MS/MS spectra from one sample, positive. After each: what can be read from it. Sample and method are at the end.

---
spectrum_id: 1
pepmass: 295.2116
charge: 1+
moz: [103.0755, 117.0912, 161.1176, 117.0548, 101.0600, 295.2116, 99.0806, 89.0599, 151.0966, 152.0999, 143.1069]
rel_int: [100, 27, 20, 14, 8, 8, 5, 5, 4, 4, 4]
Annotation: Fragments with one fitting formula: 161.1176 C8H17O3+, 117.0912 C6H13O2+, 103.0755 C5H11O2+, 89.0599 C4H9O2+. No formula scored well. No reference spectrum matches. It comes off at 288 s.

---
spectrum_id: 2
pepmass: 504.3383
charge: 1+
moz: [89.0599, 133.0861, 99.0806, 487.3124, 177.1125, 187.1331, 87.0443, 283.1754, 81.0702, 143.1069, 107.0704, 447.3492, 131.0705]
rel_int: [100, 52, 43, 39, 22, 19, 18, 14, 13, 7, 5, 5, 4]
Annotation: Fragments with one fitting formula: 143.1069 C8H15O2+, 133.0861 C6H13O3+, 107.0704 C4H11O3+, 99.0806 C6H11O+, 89.0599 C4H9O2+, 87.0443 C4H7O2+, 81.0702 C6H9+. Possible markers: 133.0861 (polyethylene glycol unit), 89.0599 (polyethylene glycol unit). No formula scored well. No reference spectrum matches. It comes off at 301 s.

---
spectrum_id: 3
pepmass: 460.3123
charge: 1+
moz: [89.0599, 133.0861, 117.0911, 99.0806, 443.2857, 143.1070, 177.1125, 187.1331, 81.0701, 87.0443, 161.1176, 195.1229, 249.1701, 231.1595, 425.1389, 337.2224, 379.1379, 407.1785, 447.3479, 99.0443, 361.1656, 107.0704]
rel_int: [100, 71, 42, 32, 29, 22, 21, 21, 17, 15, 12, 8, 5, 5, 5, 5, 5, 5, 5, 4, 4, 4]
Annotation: Fragments with one fitting formula: 161.1176 C8H17O3+, 143.1070 C8H15O2+, 133.0861 C6H13O3+, 117.0911 C6H13O2+, 99.0806 C6H11O+, 89.0599 C4H9O2+, 87.0443 C4H7O2+, 81.0701 C6H9+. Possible markers: 133.0861 (polyethylene glycol unit), 89.0599 (polyethylene glycol unit). No formula scored well. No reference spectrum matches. It comes off at 296 s.

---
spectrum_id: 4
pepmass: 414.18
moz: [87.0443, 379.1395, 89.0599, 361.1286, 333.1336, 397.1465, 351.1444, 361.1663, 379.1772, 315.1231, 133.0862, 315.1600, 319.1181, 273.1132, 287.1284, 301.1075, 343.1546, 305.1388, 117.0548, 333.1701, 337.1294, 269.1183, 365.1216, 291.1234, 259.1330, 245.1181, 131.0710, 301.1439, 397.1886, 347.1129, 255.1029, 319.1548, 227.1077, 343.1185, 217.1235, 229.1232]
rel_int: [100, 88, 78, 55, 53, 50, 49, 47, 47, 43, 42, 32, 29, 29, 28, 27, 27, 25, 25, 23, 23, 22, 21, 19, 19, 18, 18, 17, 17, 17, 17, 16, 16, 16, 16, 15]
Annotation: Likely metal adduct ion. A better scan would help confirm this. Confidence 0.73. It comes off at 299 s.

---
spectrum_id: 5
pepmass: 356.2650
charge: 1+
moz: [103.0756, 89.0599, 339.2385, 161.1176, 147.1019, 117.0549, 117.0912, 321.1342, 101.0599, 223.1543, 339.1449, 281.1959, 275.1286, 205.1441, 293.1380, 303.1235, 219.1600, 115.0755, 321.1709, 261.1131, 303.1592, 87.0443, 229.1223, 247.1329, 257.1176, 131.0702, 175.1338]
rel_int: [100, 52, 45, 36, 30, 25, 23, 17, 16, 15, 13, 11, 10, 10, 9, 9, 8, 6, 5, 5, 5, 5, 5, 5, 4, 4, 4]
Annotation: Fragments with one fitting formula: 147.1019 C7H15O3+, 117.0912 C6H13O2+, 117.0549 C5H9O3+, 115.0755 C6H11O2+, 103.0756 C5H11O2+, 101.0599 C5H9O2+, 89.0599 C4H9O2+. Possible markers: 89.0599 (polyethylene glycol unit). No formula scored well. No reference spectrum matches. It comes off at 299 s.

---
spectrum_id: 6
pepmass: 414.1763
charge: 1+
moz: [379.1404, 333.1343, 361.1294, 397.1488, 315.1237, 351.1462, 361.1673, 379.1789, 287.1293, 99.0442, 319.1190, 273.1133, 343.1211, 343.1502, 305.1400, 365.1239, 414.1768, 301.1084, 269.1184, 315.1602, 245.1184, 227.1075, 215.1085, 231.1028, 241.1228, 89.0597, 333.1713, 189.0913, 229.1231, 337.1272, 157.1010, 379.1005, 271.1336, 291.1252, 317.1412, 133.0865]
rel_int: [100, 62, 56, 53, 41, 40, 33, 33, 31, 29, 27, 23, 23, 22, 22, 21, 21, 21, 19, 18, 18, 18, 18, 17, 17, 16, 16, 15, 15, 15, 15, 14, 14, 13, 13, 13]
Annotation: Fragments with one fitting formula: 157.1010 C12H13+, 133.0865 C6H13O3+, 99.0442 C5H7O2+, 89.0597 C4H9O2+. Possible markers: 89.0597 (polyethylene glycol unit). No formula scored well. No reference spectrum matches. It comes off at 278 s.

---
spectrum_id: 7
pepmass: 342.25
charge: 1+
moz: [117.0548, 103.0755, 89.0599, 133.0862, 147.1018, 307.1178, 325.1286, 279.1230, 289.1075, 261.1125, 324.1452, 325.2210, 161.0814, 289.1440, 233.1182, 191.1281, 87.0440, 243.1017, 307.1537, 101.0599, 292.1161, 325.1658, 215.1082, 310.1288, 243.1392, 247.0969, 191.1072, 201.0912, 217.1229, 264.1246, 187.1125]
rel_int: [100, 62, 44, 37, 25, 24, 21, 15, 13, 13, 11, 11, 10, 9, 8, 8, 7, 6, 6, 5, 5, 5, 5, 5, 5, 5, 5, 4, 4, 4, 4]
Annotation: Fragments with one fitting formula: 133.0862 C6H13O3+, 117.0548 C5H9O3+, 103.0755 C5H11O2+, 101.0599 C5H9O2+, 89.0599 C4H9O2+, 87.0440 C4H7O2+. Possible markers: 133.0862 (polyethylene glycol unit), 89.0599 (polyethylene glycol unit). No formula scored well. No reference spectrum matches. It comes off at 274 s.

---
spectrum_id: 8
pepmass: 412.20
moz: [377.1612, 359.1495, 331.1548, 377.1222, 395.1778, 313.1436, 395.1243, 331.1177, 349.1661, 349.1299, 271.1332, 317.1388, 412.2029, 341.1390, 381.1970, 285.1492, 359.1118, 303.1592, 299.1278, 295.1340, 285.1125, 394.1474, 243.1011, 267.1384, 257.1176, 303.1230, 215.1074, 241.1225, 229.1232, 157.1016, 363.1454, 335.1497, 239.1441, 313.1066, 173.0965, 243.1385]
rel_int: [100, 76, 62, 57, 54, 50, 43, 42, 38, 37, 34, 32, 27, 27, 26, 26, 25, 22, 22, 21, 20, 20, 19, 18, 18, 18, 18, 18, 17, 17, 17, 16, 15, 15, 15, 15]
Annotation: Fragments with one fitting formula: 157.1016 C12H13+. No formula scored well. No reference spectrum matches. It comes off at 299 s.

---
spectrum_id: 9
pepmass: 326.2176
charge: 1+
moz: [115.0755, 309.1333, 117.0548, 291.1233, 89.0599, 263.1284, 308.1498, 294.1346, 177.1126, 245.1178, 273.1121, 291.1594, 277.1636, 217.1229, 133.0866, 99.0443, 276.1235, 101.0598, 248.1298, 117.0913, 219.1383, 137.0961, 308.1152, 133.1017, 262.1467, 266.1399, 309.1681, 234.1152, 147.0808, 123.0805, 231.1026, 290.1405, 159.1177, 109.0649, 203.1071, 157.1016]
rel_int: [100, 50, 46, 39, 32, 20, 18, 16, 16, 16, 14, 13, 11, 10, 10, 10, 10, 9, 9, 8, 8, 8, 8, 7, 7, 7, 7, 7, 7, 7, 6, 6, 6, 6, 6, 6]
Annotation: Fragments with one fitting formula: 133.0866 C6H13O3+, 123.0805 C8H11O+, 117.0913 C6H13O2+, 117.0548 C5H9O3+, 115.0755 C6H11O2+, 109.0649 C7H9O+, 101.0598 C5H9O2+, 99.0443 C5H7O2+, 89.0599 C4H9O2+. Possible markers: 89.0599 (polyethylene glycol unit). No formula scored well. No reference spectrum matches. It comes off at 304 s.

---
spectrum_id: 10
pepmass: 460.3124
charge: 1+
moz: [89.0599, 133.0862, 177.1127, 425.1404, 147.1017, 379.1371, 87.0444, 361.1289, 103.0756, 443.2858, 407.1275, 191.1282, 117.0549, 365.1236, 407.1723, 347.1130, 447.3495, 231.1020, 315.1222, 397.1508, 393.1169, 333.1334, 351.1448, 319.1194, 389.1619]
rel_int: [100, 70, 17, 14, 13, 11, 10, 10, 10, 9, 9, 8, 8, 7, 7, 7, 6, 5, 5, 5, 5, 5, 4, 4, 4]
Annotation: Fragments with one fitting formula: 147.1017 C7H15O3+, 133.0862 C6H13O3+, 117.0549 C5H9O3+, 103.0756 C5H11O2+, 89.0599 C4H9O2+, 87.0444 C4H7O2+. Possible markers: 133.0862 (polyethylene glycol unit), 89.0599 (polyethylene glycol unit). No formula scored well. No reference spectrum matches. It comes off at 281 s.

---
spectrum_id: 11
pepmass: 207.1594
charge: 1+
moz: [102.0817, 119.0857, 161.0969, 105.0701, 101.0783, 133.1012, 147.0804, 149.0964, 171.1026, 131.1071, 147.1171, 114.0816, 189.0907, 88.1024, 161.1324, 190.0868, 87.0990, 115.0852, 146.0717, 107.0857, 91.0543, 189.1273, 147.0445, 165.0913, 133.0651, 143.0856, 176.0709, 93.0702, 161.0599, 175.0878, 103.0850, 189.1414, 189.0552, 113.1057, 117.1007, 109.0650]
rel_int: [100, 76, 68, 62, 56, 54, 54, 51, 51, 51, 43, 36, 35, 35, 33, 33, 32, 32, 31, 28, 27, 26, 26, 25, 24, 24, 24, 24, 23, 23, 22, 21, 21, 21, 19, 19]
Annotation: Fragments with one fitting formula: 131.1071 C7H15O2+. No formula scored well. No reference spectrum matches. It comes off at 282 s.

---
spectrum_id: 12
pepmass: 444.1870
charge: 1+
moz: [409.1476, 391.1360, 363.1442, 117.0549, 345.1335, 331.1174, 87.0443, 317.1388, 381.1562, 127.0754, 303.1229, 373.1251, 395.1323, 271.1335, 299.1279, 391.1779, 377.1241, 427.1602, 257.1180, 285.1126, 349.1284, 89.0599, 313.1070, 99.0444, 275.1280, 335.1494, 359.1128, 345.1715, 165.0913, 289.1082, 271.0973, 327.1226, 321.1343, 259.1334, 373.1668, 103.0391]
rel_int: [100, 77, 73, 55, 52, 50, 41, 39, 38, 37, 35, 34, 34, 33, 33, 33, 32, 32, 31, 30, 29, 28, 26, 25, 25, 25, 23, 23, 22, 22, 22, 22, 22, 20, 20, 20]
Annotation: Fragments with one fitting formula: 127.0754 C7H11O2+, 117.0549 C5H9O3+, 103.0391 C4H7O3+, 99.0444 C5H7O2+, 89.0599 C4H9O2+, 87.0443 C4H7O2+. Possible markers: 89.0599 (polyethylene glycol unit). No formula scored well. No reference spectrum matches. It comes off at 298 s.

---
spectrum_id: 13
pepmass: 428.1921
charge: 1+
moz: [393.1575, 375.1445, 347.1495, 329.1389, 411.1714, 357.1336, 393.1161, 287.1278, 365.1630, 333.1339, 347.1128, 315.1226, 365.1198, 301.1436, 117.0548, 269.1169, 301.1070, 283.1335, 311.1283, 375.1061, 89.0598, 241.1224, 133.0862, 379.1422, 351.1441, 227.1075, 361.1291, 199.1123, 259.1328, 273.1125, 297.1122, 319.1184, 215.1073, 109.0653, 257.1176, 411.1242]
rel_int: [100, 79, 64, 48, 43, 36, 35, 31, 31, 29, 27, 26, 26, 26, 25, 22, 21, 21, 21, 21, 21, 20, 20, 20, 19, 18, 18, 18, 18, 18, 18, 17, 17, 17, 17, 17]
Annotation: Fragments with one fitting formula: 133.0862 C6H13O3+, 117.0548 C5H9O3+, 109.0653 C7H9O+, 89.0598 C4H9O2+. Possible markers: 133.0862 (polyethylene glycol unit), 89.0598 (polyethylene glycol unit). No formula scored well. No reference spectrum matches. It comes off at 290 s.

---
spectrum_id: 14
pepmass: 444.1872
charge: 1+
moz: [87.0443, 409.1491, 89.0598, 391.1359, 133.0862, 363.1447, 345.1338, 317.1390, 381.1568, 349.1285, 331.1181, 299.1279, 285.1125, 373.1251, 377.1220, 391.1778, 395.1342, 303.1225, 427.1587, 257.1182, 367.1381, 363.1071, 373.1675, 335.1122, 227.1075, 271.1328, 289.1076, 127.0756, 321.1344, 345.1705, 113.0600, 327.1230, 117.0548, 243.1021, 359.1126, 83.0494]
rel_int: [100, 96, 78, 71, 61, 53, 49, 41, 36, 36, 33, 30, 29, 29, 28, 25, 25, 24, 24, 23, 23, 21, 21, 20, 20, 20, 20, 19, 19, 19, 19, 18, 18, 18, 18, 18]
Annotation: Fragments with one fitting formula: 133.0862 C6H13O3+, 127.0756 C7H11O2+, 117.0548 C5H9O3+, 113.0600 C6H9O2+, 89.0598 C4H9O2+, 87.0443 C4H7O2+, 83.0494 C5H7O+. Possible markers: 133.0862 (polyethylene glycol unit), 89.0598 (polyethylene glycol unit). No formula scored well. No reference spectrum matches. It comes off at 289 s.

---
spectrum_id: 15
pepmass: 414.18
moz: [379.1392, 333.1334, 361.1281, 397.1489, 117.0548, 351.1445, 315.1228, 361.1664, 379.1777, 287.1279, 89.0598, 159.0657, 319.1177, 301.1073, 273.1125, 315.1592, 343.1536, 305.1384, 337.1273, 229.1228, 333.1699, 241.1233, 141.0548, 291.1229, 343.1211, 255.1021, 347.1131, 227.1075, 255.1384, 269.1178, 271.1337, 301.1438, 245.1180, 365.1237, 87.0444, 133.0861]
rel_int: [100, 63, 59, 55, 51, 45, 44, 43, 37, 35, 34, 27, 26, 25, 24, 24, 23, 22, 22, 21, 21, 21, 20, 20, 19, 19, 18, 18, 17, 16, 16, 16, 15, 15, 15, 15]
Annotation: Likely metal adduct ion. Confidence 0.74. It comes off at 292 s.

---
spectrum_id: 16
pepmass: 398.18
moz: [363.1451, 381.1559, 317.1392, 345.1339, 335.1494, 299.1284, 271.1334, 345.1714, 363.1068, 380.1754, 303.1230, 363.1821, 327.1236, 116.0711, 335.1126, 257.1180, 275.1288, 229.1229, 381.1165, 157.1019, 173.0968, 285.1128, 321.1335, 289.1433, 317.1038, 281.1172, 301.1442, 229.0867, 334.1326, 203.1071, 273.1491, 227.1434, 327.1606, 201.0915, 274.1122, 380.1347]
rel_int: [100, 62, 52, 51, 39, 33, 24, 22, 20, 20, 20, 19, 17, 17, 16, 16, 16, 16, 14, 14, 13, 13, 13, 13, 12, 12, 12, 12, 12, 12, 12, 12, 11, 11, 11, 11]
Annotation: Fragments with one fitting formula: 157.1019 C12H13+, 116.0711 C5H10NO2+. No formula scored well. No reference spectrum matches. It comes off at 279 s.

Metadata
Source given for the study: environmental samples
Mass spectrometer: Q Exactive
Preparation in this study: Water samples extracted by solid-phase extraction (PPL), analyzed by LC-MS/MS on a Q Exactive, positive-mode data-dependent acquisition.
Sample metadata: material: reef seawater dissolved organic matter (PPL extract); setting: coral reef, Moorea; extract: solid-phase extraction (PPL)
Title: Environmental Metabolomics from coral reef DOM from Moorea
